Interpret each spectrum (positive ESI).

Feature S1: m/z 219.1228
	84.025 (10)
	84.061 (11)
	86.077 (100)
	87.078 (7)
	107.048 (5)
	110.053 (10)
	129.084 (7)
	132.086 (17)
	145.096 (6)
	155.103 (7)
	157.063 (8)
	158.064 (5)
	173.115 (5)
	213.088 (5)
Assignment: Ion formula probably C10H19O5+. The call may need more than this one scan. Some main peaks are unassigned, so the spectrum may be mixed. RT 69 s.

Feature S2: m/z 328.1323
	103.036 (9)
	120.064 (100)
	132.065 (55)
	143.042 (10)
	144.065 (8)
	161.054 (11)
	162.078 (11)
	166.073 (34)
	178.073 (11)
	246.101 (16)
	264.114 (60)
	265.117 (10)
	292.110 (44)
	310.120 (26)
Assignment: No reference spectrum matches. No formula scored well. Precursor loses H2O to 310.120. Small ions: 144.065 C6H10NO3+, 132.065 C5H10NO3+. RT 71 s.

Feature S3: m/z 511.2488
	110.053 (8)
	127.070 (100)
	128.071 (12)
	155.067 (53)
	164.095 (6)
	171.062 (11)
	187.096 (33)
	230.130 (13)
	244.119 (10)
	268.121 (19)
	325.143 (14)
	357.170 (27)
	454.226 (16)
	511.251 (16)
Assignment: Ion formula probably C22H35N6O8+. A better scan would help confirm this. Confidence 0.66. RT 72 s.
Peak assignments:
- 187.096 C9H15O4+
- 511.251 C22H35N6O8+ (precursor)
Structure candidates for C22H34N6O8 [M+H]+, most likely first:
- 28% CC(NC(=O)C1CCCN1C(=O)CNC(=O)C1CC(O)CN1C(=O)C1CCCN1C(=O)CN)C(=O)O
- 72% something else

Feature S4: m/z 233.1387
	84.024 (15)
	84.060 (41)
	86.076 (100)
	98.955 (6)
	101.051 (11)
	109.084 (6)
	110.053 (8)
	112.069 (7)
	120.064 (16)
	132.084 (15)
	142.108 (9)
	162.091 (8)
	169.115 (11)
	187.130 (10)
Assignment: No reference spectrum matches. No formula scored well. RT 74 s.

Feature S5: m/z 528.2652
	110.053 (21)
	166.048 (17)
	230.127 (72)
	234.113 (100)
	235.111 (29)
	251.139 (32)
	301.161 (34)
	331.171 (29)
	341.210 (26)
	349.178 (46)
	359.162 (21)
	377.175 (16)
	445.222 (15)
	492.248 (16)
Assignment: Likely formula C23H37N5O9 ([M+H]+, ion C23H38N5O9+). A better scan would help confirm this. Confidence 0.73. RT 75 s.
Peak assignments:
- 230.127 C13H16N3O+
- 234.113 C13H16NO3+
- 235.111 C17H15O+
- 251.139 C13H19N2O3+
- 301.161 C10H25N2O8+
- 331.171 C11H27N2O9+
- 349.178 C21H23N3O2+•
- 377.175 C22H23N3O3+•
- 492.248 C23H34N5O7+ (2 H2O lost)
Structure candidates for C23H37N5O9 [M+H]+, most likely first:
- 12% CC(C)CC(NCC(=O)C(O)C(O)C(O)CO)C(=O)NC(Cc1cnc[nH]1)C(=O)N1CCCC1C(=O)O (in silico)
- 88% something else

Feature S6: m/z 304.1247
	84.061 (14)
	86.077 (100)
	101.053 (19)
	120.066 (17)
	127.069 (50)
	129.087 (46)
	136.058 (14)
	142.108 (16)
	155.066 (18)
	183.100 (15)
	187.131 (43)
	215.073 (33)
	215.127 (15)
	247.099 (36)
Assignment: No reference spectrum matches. No formula scored well. Small ions: 142.108 C5H12N5+, 120.066 C4H10NO3+. RT 78 s.

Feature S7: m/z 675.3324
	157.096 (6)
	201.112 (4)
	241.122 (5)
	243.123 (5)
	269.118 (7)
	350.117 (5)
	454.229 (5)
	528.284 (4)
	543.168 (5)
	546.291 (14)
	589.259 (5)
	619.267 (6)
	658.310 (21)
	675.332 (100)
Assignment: Likely formula C27H46N8O12 ([M+H]+, ion C27H47N8O12+). A better scan would help confirm this. Confidence 0.78. RT 79 s.
Peak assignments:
- 241.122 C16H17O2+
- 269.118 C17H17O3+
- 619.267 C23H39N8O12+ (C4H8 lost)
- 675.332 C27H47N8O12+ (precursor)
Structure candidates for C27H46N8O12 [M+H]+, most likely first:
- 12% CC(C)CC(NC(=O)C(CCC(=O)O)NC(=O)C(N)CCCN=C(N)N)C(=O)NC(CCC(=O)O)C(=O)NC(CCC(=O)O)C(=O)O
- 3% CCC(C)C(NC(=O)C(CCC(=O)O)NC(=O)C(N)CCCNC(=N)N)C(=O)NC(CCC(=O)O)C(=O)NC(CCC(=O)O)C(=O)O (in silico)
- 85% something else

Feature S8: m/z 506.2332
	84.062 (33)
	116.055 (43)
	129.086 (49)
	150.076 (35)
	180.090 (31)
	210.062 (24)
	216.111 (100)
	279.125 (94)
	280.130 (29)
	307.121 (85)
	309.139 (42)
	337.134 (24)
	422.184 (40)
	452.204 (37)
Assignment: Ion formula probably C21H36N3O11+. A better scan would help confirm this. Confidence 0.81. RT 85 s.
Peak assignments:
- 150.076 C5H12NO4+
- 180.090 C9H12N2O2+•
- 210.062 C9H10N2O4+•
- 279.125 C18H17NO2+•
- 452.204 C21H30N3O8+ (3 H2O lost)

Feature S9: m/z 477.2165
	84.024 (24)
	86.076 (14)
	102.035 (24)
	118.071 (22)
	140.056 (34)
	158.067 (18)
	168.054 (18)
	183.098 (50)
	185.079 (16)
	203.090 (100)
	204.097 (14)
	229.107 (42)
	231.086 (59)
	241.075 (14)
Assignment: Ion formula probably C19H33N4O10+. A better scan would help confirm this. Confidence 0.67. RT 88 s.
Peak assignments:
- 168.054 C7H8N2O3+•
- 183.098 C5H15N2O5+
- 185.079 C7H11N3O3+•
- 204.097 C7H14N3O4+
- 241.075 C17H9N2+

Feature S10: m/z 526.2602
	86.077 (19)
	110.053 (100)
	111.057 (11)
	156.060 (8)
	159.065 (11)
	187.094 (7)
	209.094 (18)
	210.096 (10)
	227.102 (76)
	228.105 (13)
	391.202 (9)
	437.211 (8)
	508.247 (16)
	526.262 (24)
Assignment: Ion formula probably C22H36N7O8+. A better scan would help confirm this. RT 90 s.

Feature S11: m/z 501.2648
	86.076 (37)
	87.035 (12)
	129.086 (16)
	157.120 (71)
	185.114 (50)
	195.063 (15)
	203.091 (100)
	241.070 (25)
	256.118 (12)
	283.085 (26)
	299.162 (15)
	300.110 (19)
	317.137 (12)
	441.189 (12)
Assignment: Ion formula probably C21H37N6O8+. A better scan would help confirm this. Confidence 0.74. RT 91 s.
Peak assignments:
- 185.114 C6H13N6O+
- 195.063 C6H7N6O2+
- 203.091 C9H15O5+
- 241.070 C11H13O6+

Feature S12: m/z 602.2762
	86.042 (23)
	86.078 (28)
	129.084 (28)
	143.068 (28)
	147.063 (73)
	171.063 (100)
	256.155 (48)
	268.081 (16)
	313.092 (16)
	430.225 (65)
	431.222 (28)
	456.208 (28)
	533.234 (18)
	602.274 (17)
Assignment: Likely formula C24H39N7O11 ([M+H]+, ion C24H40N7O11+). A better scan would help confirm this. Confidence 0.82. RT 92 s.
Peak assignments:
- 268.081 C12H14NO6+
- 430.225 C13H32N7O9+
- 602.274 C24H40N7O11+ (precursor)

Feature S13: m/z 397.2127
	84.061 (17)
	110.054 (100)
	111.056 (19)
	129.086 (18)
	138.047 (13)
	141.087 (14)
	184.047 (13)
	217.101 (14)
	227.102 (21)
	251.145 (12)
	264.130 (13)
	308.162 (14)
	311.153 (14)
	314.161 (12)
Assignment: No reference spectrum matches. No formula scored well. RT 92 s.

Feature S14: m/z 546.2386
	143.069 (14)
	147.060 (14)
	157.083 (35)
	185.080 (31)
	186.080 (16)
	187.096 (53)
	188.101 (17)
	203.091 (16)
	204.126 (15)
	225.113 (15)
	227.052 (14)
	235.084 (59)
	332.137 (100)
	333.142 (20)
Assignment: Ion formula probably C22H36N5O11+. A better scan would help confirm this. Confidence 0.62. RT 95 s.
Peak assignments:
- 143.069 C7H11O3+
- 187.096 C9H15O4+
- 203.091 C9H15O5+
- 204.126 C12H16N2O+•
- 227.052 C5H11N2O8+
- 332.137 C17H20N2O5+•

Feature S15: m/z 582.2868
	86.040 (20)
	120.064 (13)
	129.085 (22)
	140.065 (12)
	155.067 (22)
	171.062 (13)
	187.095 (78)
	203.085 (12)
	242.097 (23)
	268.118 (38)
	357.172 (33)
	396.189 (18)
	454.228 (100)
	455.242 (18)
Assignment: Ion formula probably C25H40N7O9+. A better scan would help confirm this. Confidence 0.61. RT 96 s.
Peak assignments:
- 155.067 C3H11N2O5+
- 203.085 C16H11+
- 396.189 C17H26N5O6+
- 454.228 C20H32N5O7+
- 455.242 C23H31N6O4+

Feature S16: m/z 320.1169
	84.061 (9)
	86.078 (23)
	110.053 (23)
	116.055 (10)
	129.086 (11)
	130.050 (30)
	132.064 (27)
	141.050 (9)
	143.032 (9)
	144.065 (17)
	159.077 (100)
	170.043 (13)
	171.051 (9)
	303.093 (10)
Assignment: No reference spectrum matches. No formula scored well. Small ions: 144.065 C6H10NO3+, 130.050 C5H8NO3+. RT 99 s.

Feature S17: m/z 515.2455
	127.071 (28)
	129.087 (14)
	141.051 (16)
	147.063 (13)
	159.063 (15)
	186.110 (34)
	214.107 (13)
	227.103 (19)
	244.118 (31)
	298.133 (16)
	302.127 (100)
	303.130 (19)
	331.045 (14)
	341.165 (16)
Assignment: Likely formula C21H34N6O9 ([M+H]+, ion C21H35N6O9+). A better scan would help confirm this. Confidence 0.90. RT 100 s.
Peak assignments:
- 214.107 C10H16NO4+
- 302.127 C16H18N2O4+•
- 341.165 C11H25N4O8+
Structure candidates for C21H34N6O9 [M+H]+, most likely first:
- 11% CC(C)C(NC(=O)C(N)CC(N)=O)C(=O)N1CCCC1C(=O)NCC(=O)NC(CCC(=O)O)C(=O)O (in silico)
- 89% something else

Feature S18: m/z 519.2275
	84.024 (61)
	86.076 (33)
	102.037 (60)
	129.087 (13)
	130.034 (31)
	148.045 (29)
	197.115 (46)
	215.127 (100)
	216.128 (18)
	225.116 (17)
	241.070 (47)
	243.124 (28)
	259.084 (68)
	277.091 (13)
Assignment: Likely formula C21H34N4O11 ([M+H]+, ion C21H35N4O11+). A better scan would help confirm this. Confidence 0.80. RT 103 s.
Peak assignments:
- 197.115 C9H15N3O2+•
- 215.127 C11H19O4+
- 241.070 C11H13O6+
- 259.084 C12H11N4O3+
- 277.091 C11H17O8+

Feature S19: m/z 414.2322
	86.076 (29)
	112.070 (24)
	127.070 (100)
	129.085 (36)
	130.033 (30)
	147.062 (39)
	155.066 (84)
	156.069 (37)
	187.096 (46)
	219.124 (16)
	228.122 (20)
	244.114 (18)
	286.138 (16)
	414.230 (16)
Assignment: Ion formula probably C18H32N5O6+. A better scan would help confirm this. RT 103 s.

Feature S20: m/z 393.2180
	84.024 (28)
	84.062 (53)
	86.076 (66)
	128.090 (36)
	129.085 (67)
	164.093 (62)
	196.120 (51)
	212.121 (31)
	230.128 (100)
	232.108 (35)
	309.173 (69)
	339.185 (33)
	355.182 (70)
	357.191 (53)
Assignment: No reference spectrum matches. No formula scored well. Precursor loses 3 H2O to 339.185. RT 104 s.

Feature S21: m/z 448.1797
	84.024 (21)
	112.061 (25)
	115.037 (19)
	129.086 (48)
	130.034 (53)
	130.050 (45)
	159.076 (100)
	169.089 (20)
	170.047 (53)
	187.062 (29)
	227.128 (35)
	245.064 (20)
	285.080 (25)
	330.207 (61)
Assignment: Ion formula probably C20H26N5O7+. A better scan would help confirm this. Confidence 0.67. RT 106 s.
Peak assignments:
- 130.050 C5H8NO3+
- 159.076 C6H11N2O3+
- 169.089 C12H11N+•
- 245.064 C8H11N3O6+•
Structure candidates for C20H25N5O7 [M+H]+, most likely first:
- 13% NC(=O)CCC(NC(=O)C(CC(=O)O)NC(=O)C(N)Cc1c[nH]c2ccccc12)C(=O)O
- 10% NC(=O)CC(NC(=O)C(CCC(=O)O)NC(=O)C(N)Cc1c[nH]c2ccccc12)C(=O)O
- 77% something else

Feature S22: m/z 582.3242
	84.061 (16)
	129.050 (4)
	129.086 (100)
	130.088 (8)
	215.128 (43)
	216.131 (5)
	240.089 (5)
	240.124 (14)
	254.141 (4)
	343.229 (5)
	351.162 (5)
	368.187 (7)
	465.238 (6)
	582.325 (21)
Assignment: Composition C26H44N7O8+; not identified further. A better scan would help confirm this. RT 109 s.

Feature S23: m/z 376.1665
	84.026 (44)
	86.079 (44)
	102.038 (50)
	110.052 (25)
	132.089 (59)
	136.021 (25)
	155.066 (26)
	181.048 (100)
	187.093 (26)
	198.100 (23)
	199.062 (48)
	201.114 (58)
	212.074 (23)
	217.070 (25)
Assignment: Ion formula probably C19H23FN3O4+. A better scan would help confirm this. RT 111 s.

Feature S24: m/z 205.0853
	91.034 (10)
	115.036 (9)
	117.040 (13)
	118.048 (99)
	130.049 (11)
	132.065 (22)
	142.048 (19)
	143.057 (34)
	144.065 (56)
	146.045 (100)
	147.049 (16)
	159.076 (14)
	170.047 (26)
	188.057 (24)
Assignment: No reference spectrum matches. No formula scored well. RT 115 s.

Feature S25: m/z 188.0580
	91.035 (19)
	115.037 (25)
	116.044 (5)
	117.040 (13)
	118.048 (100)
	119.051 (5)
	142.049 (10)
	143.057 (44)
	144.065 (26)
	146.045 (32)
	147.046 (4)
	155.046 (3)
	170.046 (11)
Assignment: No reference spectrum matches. No formula scored well. Precursor loses H2O to 170.046. RT 115 s.

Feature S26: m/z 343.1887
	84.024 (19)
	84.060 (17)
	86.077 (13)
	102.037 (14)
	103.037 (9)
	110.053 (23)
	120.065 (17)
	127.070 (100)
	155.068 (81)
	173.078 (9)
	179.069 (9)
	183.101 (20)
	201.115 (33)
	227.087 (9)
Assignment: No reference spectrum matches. No formula scored well. Small ions: 120.065 C4H10NO3+. RT 115 s.

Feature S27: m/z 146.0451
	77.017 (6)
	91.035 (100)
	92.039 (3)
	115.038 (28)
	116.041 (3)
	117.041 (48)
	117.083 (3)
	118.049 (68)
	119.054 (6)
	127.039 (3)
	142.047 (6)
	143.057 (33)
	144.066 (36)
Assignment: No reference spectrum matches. No formula scored well. Small ions: 115.038 C5H7O3+. RT 117 s.

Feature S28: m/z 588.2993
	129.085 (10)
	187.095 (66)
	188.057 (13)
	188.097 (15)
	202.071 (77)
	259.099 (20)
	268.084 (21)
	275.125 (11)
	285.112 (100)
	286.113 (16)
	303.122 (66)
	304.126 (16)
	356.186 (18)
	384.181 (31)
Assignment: Likely formula C24H41N7O10 ([M+H]+, ion C24H42N7O10+). Likely class: Carboxylic acids and derivatives. A better scan would help confirm this. Confidence 0.86. RT 117 s.
Peak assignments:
- 188.057 C8H6N5O+
- 202.071 C8H12NO5+
- 268.084 C13H10N5O2+

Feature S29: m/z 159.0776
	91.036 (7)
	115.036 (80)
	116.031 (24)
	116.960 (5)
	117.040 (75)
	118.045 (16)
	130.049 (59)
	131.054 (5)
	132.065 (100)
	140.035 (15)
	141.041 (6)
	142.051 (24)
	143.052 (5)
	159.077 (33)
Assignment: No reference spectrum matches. No formula scored well. Precursor loses NH3 to 142.051. Small ions: 142.051 C6H8NO3+, 132.065 C5H10NO3+. RT 118 s.

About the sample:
Mass spectrometer: maXis
Study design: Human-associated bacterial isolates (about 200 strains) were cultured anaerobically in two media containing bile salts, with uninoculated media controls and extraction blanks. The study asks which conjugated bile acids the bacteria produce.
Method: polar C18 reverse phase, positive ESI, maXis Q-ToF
Extract: methanol
Run type: medium control
Strain: Parvimonas sp. F0139
Time: 72 h anaerobic incubation
Medium: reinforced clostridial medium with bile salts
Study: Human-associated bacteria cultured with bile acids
